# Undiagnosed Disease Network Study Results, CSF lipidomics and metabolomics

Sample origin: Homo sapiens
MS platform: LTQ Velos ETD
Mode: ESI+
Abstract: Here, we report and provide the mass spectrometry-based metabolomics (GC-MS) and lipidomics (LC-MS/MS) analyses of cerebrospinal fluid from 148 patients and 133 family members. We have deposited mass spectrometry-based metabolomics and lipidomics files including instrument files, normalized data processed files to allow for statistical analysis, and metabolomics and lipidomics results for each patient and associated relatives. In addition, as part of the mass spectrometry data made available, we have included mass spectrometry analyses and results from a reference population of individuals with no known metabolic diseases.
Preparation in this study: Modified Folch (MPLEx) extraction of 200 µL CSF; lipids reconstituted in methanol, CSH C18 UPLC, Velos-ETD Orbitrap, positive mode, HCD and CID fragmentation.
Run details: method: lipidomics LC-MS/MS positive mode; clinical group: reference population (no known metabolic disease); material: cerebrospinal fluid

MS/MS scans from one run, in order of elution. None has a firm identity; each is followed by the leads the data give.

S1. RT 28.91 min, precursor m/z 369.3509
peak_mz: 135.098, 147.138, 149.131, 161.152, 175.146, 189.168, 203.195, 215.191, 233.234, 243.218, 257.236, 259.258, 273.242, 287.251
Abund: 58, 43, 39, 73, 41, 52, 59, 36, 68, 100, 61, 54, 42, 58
Tentative composition C27H45+. This scan alone may not settle the call. Some main peaks are unassigned, so the spectrum may be mixed.

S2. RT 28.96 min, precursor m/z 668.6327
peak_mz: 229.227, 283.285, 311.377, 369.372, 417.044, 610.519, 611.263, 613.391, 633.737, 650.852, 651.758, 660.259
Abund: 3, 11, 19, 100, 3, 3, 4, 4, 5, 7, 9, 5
assignment: -, -, -, C24H49O2+, -, -, -, -, -, -, -, -
Tentative composition C45H82NO2+. Confidence 0.60.

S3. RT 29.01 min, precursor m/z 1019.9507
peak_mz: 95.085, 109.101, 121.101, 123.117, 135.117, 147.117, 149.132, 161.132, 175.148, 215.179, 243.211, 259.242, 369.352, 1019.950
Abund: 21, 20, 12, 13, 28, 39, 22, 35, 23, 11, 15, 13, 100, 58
Fragments with one fitting formula: 161.132 C12H17+, 149.132 C11H17+, 147.117 C11H15+, 135.117 C10H15+, 123.117 C9H15+, 121.101 C9H13+, 109.101 C8H13+, 95.085 C7H11+. No confident formula. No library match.

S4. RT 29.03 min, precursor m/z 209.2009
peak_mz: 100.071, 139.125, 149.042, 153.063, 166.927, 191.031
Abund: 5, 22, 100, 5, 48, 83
Ion formula C13H25N2+; adduct and structure open. This scan alone may not settle the call. Some main peaks are unassigned, so the spectrum may be mixed.

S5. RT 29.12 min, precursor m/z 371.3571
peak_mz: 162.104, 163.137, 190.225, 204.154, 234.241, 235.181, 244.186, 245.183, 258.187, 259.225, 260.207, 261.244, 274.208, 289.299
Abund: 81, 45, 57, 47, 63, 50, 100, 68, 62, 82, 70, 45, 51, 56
No confident formula. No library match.

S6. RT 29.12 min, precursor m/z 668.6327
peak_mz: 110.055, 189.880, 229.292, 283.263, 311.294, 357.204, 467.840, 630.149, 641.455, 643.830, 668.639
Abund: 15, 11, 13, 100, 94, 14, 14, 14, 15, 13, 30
assignment: -, -, -, C18H35O2+, C20H39O2+, -, -, -, -, -, precursor
Tentatively the lipid CE 18:1 (C45H78O2, [M+NH4]+). Confidence 0.52.

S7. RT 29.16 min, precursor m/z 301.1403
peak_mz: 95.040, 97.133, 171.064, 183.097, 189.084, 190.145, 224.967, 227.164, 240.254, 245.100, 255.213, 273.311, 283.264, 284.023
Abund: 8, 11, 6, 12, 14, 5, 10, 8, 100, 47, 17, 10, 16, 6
Ion formula C16H22NaO4+; adduct and structure open. Another ion of the same compound would help confirm this.

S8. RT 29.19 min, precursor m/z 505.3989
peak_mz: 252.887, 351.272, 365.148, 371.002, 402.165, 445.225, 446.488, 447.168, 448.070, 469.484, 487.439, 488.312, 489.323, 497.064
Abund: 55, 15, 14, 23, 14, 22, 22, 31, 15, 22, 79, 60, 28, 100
Tentative composition C30H53N2O4+. This scan alone may not settle the call. Some main peaks are unassigned, so the spectrum may be mixed.

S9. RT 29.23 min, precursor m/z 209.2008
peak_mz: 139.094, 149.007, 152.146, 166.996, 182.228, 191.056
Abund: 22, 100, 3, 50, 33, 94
Ion formula C13H25N2+; adduct and structure open. This scan alone may not settle the call. Some main peaks are unassigned, so the spectrum may be mixed.

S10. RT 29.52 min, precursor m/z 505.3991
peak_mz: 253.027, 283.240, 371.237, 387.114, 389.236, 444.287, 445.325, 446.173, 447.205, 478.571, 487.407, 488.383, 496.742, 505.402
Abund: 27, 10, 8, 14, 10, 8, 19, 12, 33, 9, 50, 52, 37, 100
Tentative composition C30H53N2O4+. This scan alone may not settle the call. Some main peaks are unassigned, so the spectrum may be mixed.

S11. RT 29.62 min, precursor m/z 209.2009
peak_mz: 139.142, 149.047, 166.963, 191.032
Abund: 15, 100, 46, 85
Likely siloxane background ion. Confidence 0.95.

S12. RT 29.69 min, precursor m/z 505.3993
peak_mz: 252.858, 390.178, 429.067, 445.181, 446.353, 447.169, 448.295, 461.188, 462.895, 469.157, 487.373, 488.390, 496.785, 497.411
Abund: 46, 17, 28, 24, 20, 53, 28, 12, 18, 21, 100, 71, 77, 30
Tentative composition C30H53N2O4+. This scan alone may not settle the call. Some main peaks are unassigned, so the spectrum may be mixed.

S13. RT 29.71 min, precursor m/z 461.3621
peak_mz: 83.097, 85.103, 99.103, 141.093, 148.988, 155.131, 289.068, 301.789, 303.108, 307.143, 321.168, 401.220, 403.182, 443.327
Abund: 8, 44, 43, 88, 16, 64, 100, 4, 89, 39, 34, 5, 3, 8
Tentative composition C29H49O4+. This scan alone may not settle the call. Some main peaks are unassigned, so the spectrum may be mixed.

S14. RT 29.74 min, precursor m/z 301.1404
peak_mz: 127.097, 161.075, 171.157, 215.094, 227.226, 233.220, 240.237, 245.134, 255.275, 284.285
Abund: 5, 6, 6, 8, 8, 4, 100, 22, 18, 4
Ion formula C16H22NaO4+; adduct and structure open. Another ion of the same compound would help confirm this.

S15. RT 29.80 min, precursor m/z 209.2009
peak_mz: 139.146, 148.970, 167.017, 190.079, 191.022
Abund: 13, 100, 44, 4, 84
Ion formula C13H25N2+; adduct and structure open. This scan alone may not settle the call. Some main peaks are unassigned, so the spectrum may be mixed.
